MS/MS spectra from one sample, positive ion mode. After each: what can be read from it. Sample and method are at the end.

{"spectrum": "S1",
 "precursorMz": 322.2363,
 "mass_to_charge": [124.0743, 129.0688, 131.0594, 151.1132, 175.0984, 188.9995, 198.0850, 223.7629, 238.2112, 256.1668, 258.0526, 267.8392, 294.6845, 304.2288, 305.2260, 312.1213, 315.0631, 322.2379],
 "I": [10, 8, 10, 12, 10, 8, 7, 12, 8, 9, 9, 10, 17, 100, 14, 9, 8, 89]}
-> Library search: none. No confident formula. tR 270 s.

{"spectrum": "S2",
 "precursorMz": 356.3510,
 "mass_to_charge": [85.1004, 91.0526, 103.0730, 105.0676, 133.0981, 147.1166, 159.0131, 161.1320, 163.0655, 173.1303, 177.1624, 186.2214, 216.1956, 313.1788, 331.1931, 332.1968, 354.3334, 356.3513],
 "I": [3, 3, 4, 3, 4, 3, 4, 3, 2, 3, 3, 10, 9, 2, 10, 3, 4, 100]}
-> Best ion formula, uncertain: C22H46NO2+. A better scan would help confirm this. tR 321 s.

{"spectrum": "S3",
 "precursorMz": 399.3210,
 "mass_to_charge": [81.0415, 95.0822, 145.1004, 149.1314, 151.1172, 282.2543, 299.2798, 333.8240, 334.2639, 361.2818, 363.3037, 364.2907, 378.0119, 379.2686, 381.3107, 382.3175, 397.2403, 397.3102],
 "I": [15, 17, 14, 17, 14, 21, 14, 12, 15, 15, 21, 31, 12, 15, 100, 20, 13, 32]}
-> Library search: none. No confident formula. Fragments with one fitting formula: 149.1314 C11H17+, 145.1004 C11H13+. tR 274 s.

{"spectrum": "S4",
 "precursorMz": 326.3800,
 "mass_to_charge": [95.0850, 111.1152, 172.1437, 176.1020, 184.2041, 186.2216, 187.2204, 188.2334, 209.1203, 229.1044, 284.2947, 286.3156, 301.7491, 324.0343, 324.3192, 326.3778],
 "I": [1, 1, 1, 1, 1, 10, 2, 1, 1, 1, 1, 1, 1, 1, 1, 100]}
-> Ion formula C22H48N+; adduct and structure open. A better scan would help confirm this. tR 471 s.

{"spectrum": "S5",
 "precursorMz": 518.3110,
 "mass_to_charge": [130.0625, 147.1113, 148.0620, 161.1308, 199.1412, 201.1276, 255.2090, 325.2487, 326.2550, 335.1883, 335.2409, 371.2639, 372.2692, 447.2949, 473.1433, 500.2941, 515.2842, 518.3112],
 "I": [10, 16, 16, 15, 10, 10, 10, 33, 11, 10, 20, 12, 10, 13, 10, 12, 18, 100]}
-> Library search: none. No confident formula. Fragments with one fitting formula: 161.1308 C12H17+, 147.1113 C6H15N2O2+. tR 266 s.

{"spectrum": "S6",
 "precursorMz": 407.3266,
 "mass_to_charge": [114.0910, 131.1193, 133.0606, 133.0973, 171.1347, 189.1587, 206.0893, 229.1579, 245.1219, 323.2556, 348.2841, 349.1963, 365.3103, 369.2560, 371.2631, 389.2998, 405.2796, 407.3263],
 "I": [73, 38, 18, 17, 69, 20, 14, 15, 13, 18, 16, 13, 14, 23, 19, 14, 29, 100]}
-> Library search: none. No confident formula. Fragments with one fitting formula: 114.0910 C6H12NO+. tR 296 s.

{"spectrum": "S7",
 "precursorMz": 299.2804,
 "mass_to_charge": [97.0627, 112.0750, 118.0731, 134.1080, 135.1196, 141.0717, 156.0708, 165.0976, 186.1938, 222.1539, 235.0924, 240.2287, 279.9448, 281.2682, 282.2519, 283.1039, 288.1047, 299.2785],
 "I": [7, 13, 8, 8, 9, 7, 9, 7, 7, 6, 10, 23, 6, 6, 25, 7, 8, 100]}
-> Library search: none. Ranked ion formulas (unconfirmed): C16H35N4O+ (score 0.76, explains 41%). The first would be C16H34N4O as [M+H]+. Assuming C16H35N4O+: fragment formulas: 282.2519 C16H32N3O+, 281.2682 C16H33N4+, 186.1938 C10H24N3+, 112.0750 C6H10NO+. Neutral losses: NH3 to 282.2519, H2O to 281.2682. tR 271 s.

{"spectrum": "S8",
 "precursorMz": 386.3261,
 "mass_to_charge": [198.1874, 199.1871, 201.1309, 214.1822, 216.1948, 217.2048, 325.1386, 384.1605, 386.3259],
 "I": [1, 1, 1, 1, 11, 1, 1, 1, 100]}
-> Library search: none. Ranked ion formulas (unconfirmed): C22H44NO4+ (score 0.44, explains 34%). tR 243 s.

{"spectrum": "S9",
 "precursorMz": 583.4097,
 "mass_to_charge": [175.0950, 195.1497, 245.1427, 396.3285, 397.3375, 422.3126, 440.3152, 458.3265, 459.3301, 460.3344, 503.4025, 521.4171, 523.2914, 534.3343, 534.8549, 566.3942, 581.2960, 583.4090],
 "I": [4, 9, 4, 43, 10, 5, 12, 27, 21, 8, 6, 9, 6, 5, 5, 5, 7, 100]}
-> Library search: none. No confident formula. tR 361 s.

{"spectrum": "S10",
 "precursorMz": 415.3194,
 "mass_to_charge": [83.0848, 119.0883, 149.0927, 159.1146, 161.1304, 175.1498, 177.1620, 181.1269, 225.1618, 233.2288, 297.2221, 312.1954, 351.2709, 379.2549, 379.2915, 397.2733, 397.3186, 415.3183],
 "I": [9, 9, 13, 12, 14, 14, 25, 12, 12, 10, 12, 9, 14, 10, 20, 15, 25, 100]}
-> Ion formula C27H43O3+; adduct and structure open. A better scan would help confirm this. tR 355 s.

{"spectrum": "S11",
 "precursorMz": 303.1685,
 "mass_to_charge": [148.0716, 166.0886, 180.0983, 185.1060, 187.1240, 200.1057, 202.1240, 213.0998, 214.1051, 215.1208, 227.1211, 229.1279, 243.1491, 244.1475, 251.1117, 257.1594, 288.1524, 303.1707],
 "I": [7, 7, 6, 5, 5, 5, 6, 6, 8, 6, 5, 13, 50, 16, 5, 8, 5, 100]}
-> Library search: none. No confident formula. tR 255 s.

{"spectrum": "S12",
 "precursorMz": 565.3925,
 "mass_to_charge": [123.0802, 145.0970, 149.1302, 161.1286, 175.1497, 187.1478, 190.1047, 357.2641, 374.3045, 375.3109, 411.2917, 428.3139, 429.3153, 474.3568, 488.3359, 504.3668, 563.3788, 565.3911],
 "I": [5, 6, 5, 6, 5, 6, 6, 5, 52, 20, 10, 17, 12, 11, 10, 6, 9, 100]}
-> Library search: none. No confident formula. Fragments with one fitting formula: 123.0802 C8H11O+. tR 316 s.

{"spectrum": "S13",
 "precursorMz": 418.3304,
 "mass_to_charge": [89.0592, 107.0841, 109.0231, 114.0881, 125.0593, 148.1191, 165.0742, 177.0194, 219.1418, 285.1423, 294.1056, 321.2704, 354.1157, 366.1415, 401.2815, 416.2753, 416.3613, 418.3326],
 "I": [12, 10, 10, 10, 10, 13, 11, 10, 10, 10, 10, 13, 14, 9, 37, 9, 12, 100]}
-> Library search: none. No confident formula. Fragments with one fitting formula: 125.0593 C7H9O2+, 107.0841 C8H11+, 89.0592 C4H9O2+. tR 284 s.

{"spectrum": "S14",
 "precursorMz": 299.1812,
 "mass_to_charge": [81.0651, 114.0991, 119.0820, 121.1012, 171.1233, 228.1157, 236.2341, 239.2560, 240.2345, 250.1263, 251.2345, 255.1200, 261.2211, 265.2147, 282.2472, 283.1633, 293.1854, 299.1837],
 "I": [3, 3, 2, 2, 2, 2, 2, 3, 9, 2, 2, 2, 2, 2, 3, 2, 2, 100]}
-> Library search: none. No confident formula. Fragments with one fitting formula: 121.1012 C9H13+. tR 287 s.

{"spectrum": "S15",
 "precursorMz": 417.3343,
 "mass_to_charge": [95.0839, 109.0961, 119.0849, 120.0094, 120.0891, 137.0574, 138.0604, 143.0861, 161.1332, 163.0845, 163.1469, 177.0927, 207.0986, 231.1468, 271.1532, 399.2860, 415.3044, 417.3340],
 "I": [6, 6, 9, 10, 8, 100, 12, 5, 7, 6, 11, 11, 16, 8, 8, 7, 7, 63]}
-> Ion formula C27H45O3+; adduct and structure open. A better scan would help confirm this. tR 388 s.

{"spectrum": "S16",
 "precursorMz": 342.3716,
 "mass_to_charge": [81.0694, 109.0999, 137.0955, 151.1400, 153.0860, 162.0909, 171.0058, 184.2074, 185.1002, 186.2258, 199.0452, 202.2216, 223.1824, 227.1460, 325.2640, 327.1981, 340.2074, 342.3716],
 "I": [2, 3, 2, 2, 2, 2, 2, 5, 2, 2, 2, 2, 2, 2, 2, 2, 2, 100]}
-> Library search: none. No confident formula. Fragments with one fitting formula: 137.0955 C9H13O+, 109.0999 C8H13+, 81.0694 C6H9+. tR 328 s.

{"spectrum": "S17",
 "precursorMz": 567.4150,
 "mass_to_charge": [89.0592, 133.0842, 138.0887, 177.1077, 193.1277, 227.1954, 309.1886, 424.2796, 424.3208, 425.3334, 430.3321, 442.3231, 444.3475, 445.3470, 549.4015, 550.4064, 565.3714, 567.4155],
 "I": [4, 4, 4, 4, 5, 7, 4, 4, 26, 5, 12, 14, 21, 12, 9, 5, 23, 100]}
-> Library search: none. No confident formula. Neutral losses: H2O to 549.4015. Fragments with one fitting formula: 89.0592 C4H9O2+. tR 402 s.

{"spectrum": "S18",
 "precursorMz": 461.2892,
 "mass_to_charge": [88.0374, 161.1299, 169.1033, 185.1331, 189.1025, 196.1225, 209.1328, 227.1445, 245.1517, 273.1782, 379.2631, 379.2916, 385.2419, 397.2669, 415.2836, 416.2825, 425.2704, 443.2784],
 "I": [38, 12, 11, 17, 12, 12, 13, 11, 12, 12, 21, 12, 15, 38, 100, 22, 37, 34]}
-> Ion formula C27H41O6+; adduct and structure open. tR 267 s.

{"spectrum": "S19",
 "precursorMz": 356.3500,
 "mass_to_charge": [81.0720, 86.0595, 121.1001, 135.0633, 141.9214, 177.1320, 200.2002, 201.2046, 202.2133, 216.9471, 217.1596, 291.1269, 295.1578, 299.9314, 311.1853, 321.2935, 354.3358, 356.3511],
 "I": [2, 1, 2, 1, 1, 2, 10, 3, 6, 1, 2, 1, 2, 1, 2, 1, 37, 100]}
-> Best ion formula, uncertain: C22H46NO2+. A better scan would help confirm this. tR 258 s.

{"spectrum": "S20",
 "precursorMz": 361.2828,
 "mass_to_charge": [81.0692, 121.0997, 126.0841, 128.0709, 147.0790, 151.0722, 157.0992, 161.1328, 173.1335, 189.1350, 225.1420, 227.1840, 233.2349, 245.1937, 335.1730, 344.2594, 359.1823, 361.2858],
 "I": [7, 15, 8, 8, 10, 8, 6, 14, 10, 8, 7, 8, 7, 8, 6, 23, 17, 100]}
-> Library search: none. No confident formula. Fragments with one fitting formula: 157.0992 C12H13+, 121.0997 C9H13+, 81.0692 C6H9+. tR 278 s.

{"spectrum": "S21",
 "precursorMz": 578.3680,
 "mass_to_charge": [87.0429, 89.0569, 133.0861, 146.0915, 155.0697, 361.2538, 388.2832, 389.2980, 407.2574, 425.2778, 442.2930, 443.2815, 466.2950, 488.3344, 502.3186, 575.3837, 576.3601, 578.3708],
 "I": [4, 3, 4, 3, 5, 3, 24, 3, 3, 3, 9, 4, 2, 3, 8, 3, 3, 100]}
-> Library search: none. No confident formula. Fragments with one fitting formula: 155.0697 C8H11O3+, 87.0429 C4H7O2+. tR 266 s.

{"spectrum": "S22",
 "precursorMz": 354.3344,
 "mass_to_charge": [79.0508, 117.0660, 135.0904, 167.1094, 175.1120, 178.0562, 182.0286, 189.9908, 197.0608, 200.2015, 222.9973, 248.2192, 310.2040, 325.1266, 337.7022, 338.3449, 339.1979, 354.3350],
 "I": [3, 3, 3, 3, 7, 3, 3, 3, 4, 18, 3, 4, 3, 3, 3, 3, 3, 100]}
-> Best ion formula, uncertain: C22H44NO2+. A better scan would help confirm this. tR 255 s.

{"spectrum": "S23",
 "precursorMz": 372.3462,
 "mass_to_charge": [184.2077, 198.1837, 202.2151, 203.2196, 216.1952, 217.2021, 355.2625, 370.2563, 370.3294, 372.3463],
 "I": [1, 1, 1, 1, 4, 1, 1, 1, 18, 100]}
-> Likely formula C22H46NO3 ([M]+, ion C22H46NO3+). tR 246 s.

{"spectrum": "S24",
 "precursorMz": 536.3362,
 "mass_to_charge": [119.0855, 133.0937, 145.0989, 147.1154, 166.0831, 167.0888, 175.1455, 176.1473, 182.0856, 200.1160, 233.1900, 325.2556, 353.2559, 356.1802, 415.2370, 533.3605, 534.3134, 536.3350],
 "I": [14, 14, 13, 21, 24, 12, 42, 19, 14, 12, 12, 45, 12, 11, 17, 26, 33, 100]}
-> Best ion formula, uncertain: C33H46NO5+. A better scan would help confirm this. tR 323 s.

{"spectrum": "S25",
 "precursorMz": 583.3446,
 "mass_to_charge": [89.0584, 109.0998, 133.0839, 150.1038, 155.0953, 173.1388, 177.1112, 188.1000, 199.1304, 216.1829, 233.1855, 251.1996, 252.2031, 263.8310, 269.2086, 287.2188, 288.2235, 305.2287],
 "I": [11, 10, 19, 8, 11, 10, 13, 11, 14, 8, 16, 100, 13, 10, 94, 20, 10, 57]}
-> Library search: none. No confident formula. Fragments with one fitting formula: 109.0998 C8H13+, 89.0584 C4H9O2+. tR 248 s.

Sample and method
Source: Homo sapiens
MS platform: maXis impact HD
Sample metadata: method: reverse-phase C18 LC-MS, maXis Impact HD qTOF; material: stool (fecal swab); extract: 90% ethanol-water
Data set: American Gut Phase 1 - Metabolomics
Keywords: human, stool, fecal, metabolome
